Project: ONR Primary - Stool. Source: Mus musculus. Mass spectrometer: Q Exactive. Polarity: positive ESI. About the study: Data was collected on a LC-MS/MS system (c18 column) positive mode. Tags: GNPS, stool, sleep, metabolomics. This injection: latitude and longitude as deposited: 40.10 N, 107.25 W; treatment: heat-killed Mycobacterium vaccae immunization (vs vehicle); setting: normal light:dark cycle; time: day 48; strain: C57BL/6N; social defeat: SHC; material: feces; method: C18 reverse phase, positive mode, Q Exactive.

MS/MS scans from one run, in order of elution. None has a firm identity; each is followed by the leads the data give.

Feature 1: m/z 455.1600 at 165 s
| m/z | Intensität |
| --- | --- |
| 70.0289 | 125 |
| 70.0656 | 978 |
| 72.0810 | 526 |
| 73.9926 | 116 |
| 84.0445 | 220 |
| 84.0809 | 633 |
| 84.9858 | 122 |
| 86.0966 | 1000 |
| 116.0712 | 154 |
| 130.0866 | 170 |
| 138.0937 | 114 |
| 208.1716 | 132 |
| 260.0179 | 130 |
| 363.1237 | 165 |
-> Small ions: 130.0866 C6H12NO2+, 116.0712 C5H10NO2+, 86.0966 C5H12N+, 84.0809 C5H10N+, 84.0445 C4H6NO+, 72.0810 C4H10N+, 70.0656 C4H8N+, 70.0289 C3H4NO+. Possible markers: 86.0966 (leucine or isoleucine immonium), 84.0809 (lysine or pipecolate immonium), 84.0445 (glutamate or glutamine fragment).

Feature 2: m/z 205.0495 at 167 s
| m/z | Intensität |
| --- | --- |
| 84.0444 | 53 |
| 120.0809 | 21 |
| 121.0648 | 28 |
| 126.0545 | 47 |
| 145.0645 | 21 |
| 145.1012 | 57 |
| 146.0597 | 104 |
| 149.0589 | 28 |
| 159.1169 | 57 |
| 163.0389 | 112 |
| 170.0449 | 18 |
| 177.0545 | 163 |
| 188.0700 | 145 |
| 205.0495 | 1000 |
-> Mass differences fit CO to 177.0545, C2H2O to 163.0389. Small ions: 84.0444 C4H6NO+. Possible markers: 84.0444 (glutamate or glutamine fragment).

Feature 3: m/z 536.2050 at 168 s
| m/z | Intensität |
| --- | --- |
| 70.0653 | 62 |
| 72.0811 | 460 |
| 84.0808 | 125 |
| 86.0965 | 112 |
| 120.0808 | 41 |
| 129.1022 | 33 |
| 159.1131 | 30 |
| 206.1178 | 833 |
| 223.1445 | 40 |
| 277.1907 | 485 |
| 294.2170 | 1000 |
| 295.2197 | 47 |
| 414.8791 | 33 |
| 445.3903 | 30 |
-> Likely formula C25H33N3O8S ([M+H]+, ion C25H34N3O8S+). Confidence 0.81.
Fragment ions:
- 294.2170: C16H28N3O2+
- 277.1907: C16H25N2O2+
- 223.1445: C12H19N2O2+
- 206.1178: C12H16NO2+
- 120.0808: C8H10N+
- 86.0965: C5H12N+
- 84.0808: C5H10N+
- 72.0811: C4H10N+
- 70.0653: C4H8N+

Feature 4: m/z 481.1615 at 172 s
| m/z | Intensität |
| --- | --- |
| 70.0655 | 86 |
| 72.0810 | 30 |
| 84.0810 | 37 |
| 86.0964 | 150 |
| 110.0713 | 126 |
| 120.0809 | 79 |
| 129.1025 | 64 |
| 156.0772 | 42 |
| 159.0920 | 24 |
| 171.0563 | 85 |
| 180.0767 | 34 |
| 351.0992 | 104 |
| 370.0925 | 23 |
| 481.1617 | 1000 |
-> Small ions: 159.0920 C10H11N2+, 129.1025 C6H13N2O+, 120.0809 C8H10N+, 110.0713 C5H8N3+, 86.0964 C5H12N+, 84.0810 C5H10N+, 72.0810 C4H10N+, 70.0655 C4H8N+. Possible markers: 159.0920 (tryptophan immonium), 120.0809 (phenylalanine immonium), 110.0713 (histidine immonium).

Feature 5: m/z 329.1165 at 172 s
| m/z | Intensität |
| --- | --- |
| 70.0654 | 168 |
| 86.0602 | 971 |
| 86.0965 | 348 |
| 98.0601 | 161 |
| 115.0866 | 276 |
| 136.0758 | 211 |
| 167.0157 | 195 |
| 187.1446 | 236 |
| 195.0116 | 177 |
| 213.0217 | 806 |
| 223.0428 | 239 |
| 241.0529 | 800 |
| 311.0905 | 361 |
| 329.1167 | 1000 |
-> Ion formula probably C14H21N2O5S+. Confidence 0.58.
Fragment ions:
- 329.1167: precursor
- 241.0529: C11H13O4S+ loss of C3H8N2O
- 223.0428: C11H11O3S+
- 213.0217: C9H9O4S+
- 195.0116: C9H7O3S+
- 167.0157: C8H7O2S+
- 136.0758: C8H10NO+
- 115.0866: C5H11N2O+
- 98.0601: C5H8NO+
- 86.0965: C5H12N+
- 86.0602: C4H8NO+
- 70.0654: C4H8N+

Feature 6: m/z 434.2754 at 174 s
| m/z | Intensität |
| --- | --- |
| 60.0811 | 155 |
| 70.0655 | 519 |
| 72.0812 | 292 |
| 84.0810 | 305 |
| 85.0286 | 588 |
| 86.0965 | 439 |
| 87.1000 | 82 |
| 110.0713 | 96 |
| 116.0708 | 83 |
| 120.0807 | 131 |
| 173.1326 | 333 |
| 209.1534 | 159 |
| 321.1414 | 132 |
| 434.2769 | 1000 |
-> Small ions: 173.1326 C13H17+, 120.0807 C8H10N+, 116.0708 C5H10NO2+, 110.0713 C5H8N3+, 86.0965 C5H12N+, 85.0286 C4H5O2+, 84.0810 C5H10N+, 72.0812 C4H10N+, 70.0655 C4H8N+, 60.0811 C3H10N+. Possible markers: 120.0807 (phenylalanine immonium), 110.0713 (histidine immonium), 86.0965 (leucine or isoleucine immonium). Tentative formulas, best first: C21H40NO8+ (score 0.45, explains 86%).

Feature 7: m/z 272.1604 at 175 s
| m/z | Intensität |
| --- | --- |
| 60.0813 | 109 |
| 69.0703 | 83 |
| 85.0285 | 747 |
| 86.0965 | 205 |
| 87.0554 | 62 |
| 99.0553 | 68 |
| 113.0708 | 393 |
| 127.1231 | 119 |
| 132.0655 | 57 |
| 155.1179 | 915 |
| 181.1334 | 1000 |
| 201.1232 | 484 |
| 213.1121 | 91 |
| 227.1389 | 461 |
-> Likely formula C12H21N3O4 ([M+H]+, ion C12H22N3O4+). Confidence 0.76.
Fragment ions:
- 227.1389: C11H19N2O3+ loss of CH3NO
- 213.1121: C11H17O4+ loss of CH5N3
- 201.1232: C9H17N2O3+ loss of C3H5NO
- 181.1334: C10H17N2O+ loss of C2H5NO3
- 155.1179: C8H15N2O+
- 132.0655: C5H10NO3+
- 127.1231: C7H15N2+
- 113.0708: C5H9N2O+
- 99.0553: C4H7N2O+
- 87.0554: C3H7N2O+
- 86.0965: C5H12N+
- 85.0285: C4H5O2+
- 69.0703: C5H9+
- 60.0813: C3H10N+

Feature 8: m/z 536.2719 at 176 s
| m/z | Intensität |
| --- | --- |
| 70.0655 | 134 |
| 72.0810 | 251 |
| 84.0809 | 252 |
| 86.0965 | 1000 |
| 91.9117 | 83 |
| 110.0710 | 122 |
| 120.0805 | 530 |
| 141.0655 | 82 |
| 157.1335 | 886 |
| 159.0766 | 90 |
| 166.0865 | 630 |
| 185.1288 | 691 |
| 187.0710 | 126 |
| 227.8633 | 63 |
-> Small ions: 159.0766 C6H11N2O3+, 157.1335 C8H17N2O+, 141.0655 C6H9N2O2+, 120.0805 C8H10N+, 110.0710 C5H8N3+, 86.0965 C5H12N+, 84.0809 C5H10N+, 72.0810 C4H10N+, 70.0655 C4H8N+. Possible markers: 120.0805 (phenylalanine immonium), 86.0965 (leucine or isoleucine immonium), 84.0809 (lysine or pipecolate immonium).

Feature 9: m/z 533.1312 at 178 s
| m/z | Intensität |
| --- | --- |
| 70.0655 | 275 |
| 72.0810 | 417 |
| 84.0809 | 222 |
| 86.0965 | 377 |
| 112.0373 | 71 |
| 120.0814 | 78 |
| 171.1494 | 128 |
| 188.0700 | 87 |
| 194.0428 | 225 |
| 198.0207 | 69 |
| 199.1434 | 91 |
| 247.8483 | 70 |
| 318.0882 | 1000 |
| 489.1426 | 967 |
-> Mass differences fit CO2 to 489.1426. Small ions: 171.1494 C9H19N2O+, 120.0814 C8H10N+, 86.0965 C5H12N+, 84.0809 C5H10N+, 72.0810 C4H10N+, 70.0655 C4H8N+. Possible markers: 86.0965 (leucine or isoleucine immonium), 84.0809 (lysine or pipecolate immonium), 70.0655 (proline immonium).

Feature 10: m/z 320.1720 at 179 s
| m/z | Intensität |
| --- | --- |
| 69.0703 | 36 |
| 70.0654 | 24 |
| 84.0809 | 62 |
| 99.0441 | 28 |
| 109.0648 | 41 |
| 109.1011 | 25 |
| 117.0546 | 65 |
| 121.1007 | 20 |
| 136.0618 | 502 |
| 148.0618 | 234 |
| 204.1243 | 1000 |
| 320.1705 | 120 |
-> Likely formula C15H21N5O3 ([M+H]+, ion C15H22N5O3+). Confidence 0.98.
Chance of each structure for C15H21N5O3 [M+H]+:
- CC(C)=CCNc1ncnc2c1ncn2C1CC(O)C(CO)O1 (0.30)
- 5  -Deoxy-deoxyzeatin riboside, CC(C)=CCNc1ncnc2c1ncn2C1OC(C)C(O)C1O (0.04)
- something else (0.66)
Fragment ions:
- 320.1705: precursor
- 204.1243: C10H14N5+
- 148.0618: C6H6N5+
- 136.0618: C5H6N5+
- 117.0546: C5H9O3+
- 109.0648: C7H9O+
- 84.0809: C5H10N+

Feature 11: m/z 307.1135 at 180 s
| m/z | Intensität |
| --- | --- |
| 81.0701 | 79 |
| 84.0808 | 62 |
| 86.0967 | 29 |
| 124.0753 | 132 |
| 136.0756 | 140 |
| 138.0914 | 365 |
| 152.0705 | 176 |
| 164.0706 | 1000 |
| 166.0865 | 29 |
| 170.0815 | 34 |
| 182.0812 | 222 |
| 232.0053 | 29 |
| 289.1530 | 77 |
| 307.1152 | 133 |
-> Tentative formulas, best first: C11H19N2O8+ (score 0.85, explains 84%). The first would be C11H18N2O8 as [M+H]+. If C11H19N2O8+: assigned ions: 182.0812 C9H12NO3+, 164.0706 C9H10NO2+, 152.0705 C8H10NO2+, 138.0914 C8H12NO+, 136.0756 C8H10NO+, 124.0753 C7H10NO+, 84.0808 C5H10N+, 81.0701 C6H9+.

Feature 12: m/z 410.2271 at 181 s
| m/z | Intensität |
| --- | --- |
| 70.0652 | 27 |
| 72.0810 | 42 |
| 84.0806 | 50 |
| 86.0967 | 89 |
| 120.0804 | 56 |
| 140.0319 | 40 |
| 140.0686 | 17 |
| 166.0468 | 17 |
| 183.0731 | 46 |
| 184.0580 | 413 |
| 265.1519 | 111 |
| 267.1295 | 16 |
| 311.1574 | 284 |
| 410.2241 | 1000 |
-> Small ions: 120.0804 C8H10N+, 86.0967 C5H12N+, 84.0806 C5H10N+, 72.0810 C4H10N+, 70.0652 C4H8N+. Possible markers: 86.0967 (leucine or isoleucine immonium).

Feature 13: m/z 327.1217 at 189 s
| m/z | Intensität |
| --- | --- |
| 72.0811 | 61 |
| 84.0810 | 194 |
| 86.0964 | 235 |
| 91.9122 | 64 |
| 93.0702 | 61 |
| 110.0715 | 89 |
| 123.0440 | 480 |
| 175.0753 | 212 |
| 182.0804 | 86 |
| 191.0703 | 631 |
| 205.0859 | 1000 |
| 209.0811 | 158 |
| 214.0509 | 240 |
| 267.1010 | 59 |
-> Small ions: 93.0702 C7H9+, 86.0964 C5H12N+, 84.0810 C5H10N+, 72.0811 C4H10N+. Possible markers: 86.0964 (leucine or isoleucine immonium), 84.0810 (lysine or pipecolate immonium).

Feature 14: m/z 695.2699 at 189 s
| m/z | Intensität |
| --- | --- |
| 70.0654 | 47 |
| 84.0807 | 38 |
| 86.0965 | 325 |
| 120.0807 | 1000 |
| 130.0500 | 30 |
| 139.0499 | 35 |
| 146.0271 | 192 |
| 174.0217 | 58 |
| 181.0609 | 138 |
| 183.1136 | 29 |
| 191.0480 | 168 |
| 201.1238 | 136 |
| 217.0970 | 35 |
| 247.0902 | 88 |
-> Small ions: 120.0807 C8H10N+, 86.0965 C5H12N+. Possible markers: 120.0807 (phenylalanine immonium), 86.0965 (leucine or isoleucine immonium).

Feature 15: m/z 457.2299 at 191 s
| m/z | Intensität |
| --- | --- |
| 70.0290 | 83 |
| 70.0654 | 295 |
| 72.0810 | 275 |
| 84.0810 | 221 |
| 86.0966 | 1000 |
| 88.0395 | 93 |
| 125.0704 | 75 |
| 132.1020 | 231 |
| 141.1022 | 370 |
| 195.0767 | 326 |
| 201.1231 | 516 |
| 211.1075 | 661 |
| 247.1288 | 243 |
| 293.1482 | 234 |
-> Small ions: 141.1022 C7H13N2O+, 132.1020 C6H14NO2+, 88.0395 C3H6NO2+, 86.0966 C5H12N+, 84.0810 C5H10N+, 72.0810 C4H10N+, 70.0654 C4H8N+, 70.0290 C3H4NO+. Possible markers: 86.0966 (leucine or isoleucine immonium), 84.0810 (lysine or pipecolate immonium), 70.0654 (proline immonium).

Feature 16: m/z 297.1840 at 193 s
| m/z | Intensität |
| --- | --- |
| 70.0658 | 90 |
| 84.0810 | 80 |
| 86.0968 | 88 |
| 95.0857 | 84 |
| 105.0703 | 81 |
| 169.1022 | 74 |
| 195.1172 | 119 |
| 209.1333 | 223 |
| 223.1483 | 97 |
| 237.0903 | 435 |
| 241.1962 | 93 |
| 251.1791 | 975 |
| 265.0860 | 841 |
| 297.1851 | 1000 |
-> Ion formula probably C20H25O2+. Confidence 0.88.
Fragment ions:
- 297.1851: precursor
- 251.1791: C19H23+ loss of CH2O2
- 241.1962: C18H25+ loss of C2O2
- 223.1483: C17H19+ loss of C3H6O2
- 209.1333: C16H17+ loss of C4H8O2
- 195.1172: C15H15+
- 169.1022: C13H13+
- 105.0703: C8H9+
- 95.0857: C7H11+

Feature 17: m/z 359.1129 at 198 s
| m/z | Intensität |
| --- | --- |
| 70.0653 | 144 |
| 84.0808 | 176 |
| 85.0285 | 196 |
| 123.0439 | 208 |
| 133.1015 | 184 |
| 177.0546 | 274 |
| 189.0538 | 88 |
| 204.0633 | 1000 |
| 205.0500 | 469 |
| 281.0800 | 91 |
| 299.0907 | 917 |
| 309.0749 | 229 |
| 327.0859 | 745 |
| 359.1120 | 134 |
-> Mass differences fit CH4O to 327.0859. Small ions: 133.1015 C10H13+, 85.0285 C4H5O2+, 84.0808 C5H10N+, 70.0653 C4H8N+. Possible markers: 84.0808 (lysine or pipecolate immonium).

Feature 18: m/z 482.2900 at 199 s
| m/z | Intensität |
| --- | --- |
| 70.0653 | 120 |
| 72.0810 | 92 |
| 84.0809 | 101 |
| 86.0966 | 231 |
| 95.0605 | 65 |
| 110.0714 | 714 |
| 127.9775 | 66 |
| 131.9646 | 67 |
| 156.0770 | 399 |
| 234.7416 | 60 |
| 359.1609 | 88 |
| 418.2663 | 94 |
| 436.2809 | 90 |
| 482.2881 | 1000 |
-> Small ions: 95.0605 C5H7N2+, 86.0966 C5H12N+, 84.0809 C5H10N+, 72.0810 C4H10N+, 70.0653 C4H8N+. Possible markers: 86.0966 (leucine or isoleucine immonium), 70.0653 (proline immonium).

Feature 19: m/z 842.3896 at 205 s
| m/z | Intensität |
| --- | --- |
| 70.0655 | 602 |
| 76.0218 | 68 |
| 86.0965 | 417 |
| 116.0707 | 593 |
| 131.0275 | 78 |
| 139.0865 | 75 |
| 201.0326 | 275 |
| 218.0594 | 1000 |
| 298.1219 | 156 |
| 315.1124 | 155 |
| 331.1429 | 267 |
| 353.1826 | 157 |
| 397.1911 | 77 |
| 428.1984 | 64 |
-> Likely formula C36H59N9O10S2 ([M+H]+, ion C36H60N9O10S2+). Confidence 0.74.
Fragment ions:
- 139.0865: C7H11N2O+
- 131.0275: C4H7N2OS+
- 116.0707: C5H10NO2+
- 86.0965: C5H12N+
- 76.0218: C2H6NS+
- 70.0655: C4H8N+

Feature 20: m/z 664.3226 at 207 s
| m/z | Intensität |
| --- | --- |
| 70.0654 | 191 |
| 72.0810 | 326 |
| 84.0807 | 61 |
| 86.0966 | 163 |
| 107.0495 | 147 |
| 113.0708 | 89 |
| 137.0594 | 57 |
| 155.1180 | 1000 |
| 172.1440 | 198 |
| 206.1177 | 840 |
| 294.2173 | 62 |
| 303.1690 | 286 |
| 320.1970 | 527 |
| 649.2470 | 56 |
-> Small ions: 172.1440 C8H18N3O+, 155.1180 C8H15N2O+, 113.0708 C5H9N2O+, 107.0495 C7H7O+, 86.0966 C5H12N+, 84.0807 C5H10N+, 72.0810 C4H10N+, 70.0654 C4H8N+. Possible markers: 86.0966 (leucine or isoleucine immonium), 70.0654 (proline immonium). Tentative formulas, best first: C36H46N3O9+ (score 0.13, explains 89%).

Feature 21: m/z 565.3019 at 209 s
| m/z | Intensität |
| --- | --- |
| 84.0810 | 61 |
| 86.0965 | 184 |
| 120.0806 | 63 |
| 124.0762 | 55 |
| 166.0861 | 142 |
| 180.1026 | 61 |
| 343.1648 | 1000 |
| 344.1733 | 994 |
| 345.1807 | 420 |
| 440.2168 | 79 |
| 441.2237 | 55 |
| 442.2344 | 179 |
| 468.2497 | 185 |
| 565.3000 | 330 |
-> Small ions: 124.0762 C7H10NO+, 120.0806 C8H10N+, 86.0965 C5H12N+, 84.0810 C5H10N+. Possible markers: 86.0965 (leucine or isoleucine immonium).

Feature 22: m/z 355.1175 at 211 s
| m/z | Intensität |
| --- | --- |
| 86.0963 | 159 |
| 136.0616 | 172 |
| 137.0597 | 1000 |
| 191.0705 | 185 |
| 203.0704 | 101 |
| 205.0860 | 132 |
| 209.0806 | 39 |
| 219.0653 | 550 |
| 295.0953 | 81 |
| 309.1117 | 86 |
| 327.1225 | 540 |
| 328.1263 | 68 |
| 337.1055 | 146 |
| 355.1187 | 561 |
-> Mass differences fit CO to 327.1225. Small ions: 86.0963 C5H12N+. Possible markers: 86.0963 (leucine or isoleucine immonium).

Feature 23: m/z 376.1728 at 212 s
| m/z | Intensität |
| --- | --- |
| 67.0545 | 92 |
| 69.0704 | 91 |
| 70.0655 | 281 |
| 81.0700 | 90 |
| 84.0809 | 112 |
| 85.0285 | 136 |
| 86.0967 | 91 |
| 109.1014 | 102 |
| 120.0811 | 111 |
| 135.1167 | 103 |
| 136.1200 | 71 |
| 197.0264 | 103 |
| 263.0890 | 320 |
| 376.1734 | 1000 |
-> Small ions: 135.1167 C10H15+, 120.0811 C8H10N+, 109.1014 C8H13+, 86.0967 C5H12N+, 85.0285 C4H5O2+, 84.0809 C5H10N+, 81.0700 C6H9+, 70.0655 C4H8N+, 69.0704 C5H9+, 67.0545 C5H7+. Possible markers: 120.0811 (phenylalanine immonium), 86.0967 (leucine or isoleucine immonium), 84.0809 (lysine or pipecolate immonium).

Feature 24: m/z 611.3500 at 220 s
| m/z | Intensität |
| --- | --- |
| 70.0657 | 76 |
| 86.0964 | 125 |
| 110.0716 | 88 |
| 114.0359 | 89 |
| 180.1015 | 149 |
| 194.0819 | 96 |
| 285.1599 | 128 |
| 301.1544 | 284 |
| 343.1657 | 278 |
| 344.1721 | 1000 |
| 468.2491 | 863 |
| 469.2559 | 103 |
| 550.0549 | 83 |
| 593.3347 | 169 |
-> Small ions: 86.0964 C5H12N+, 70.0657 C4H8N+.

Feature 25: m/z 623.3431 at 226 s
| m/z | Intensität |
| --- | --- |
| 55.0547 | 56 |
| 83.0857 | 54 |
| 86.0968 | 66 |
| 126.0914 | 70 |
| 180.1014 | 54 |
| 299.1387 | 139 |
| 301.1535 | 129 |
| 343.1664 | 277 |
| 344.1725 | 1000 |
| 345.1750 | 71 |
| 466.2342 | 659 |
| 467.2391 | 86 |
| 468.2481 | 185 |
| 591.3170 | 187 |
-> Mass differences fit CH4O to 591.3170. Small ions: 126.0914 C7H12NO+, 86.0968 C5H12N+, 83.0857 C6H11+, 55.0547 C4H7+.

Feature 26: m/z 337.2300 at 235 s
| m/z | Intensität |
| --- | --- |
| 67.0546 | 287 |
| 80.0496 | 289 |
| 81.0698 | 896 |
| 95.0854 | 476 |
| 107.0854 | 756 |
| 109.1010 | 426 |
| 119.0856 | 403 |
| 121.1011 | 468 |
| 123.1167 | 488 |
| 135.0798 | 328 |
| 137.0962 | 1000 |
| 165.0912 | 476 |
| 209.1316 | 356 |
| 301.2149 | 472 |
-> Small ions: 137.0962 C9H13O+, 123.1167 C9H15+, 121.1011 C9H13+, 119.0856 C9H11+, 109.1010 C8H13+, 107.0854 C8H11+, 95.0854 C7H11+, 81.0698 C6H9+, 80.0496 C5H6N+, 67.0546 C5H7+. Tentative formulas, best first: C19H33N2OS+ (score 0.09, explains 73%).

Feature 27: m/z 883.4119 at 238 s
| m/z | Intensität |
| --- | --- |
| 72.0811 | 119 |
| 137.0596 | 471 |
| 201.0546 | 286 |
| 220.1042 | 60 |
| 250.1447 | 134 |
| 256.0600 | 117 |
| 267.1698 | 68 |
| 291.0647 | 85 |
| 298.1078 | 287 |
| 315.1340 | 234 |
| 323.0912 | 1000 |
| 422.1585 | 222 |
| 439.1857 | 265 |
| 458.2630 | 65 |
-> Small ions: 72.0811 C4H10N+.

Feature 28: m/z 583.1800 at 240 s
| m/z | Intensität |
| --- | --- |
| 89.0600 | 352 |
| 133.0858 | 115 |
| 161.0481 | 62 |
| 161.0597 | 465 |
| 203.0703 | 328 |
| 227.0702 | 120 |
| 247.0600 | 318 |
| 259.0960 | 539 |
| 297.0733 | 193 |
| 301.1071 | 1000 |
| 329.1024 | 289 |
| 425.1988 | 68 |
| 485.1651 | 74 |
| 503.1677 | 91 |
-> Likely formula C30H30O12 ([M+H]+, ion C30H31O12+). Confidence 0.80.
Fragment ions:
- 503.1677: C29H27O8+ loss of CH4O4
- 329.1024: C18H17O6+
- 301.1071: C17H17O5+
- 259.0960: C15H15O4+
- 247.0600: C13H11O5+
- 227.0702: C14H11O3+
- 203.0703: C12H11O3+
- 161.0597: C10H9O2+
- 133.0858: C6H13O3+
- 89.0600: C4H9O2+

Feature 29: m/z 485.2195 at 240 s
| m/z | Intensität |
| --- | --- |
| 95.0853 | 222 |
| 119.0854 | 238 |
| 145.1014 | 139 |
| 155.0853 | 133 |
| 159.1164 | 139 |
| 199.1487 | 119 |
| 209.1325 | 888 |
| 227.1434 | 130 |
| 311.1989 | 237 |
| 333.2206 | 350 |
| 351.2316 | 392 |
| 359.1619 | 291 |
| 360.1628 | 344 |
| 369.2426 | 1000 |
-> Likely formula C24H36O8S ([M+H]+, ion C24H37O8S+). Confidence 0.83.
Fragment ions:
- 227.1434: C16H19O+
- 209.1325: C16H17+
- 199.1487: C15H19+
- 159.1164: C12H15+
- 155.0853: C12H11+
- 145.1014: C11H13+
- 119.0854: C9H11+
- 95.0853: C7H11+
